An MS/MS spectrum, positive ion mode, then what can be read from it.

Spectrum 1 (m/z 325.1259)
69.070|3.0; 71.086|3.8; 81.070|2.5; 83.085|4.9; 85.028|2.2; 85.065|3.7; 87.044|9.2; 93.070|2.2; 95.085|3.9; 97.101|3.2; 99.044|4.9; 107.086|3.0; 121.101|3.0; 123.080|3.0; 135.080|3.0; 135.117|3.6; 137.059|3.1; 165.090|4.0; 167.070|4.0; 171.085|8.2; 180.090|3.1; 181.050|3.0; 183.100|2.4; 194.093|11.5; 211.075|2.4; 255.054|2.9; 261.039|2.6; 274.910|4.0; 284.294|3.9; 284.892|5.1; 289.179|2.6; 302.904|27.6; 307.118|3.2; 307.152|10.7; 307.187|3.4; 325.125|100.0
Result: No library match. No formula scored well. Small ions: 135.117 C10H15+, 135.080 C9H11O+, 123.080 C8H11O+, 99.044 C5H7O2+, 97.101 C7H13+, 95.085 C7H11+, 93.070 C7H9+, 87.044 C4H7O2+, 85.065 C5H9O+, 85.028 C4H5O2+, 83.085 C6H11+, 81.070 C6H9+, 71.086 C5H11+, 69.070 C5H9+. tR 55 s.

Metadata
Source given for the study: built environment
Acquired on: Q Exactive
Preparation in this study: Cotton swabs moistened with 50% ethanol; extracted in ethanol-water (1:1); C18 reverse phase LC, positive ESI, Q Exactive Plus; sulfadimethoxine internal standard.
Extract: 50% ethanol
Method: C18 positive ESI Q Exactive Plus
Data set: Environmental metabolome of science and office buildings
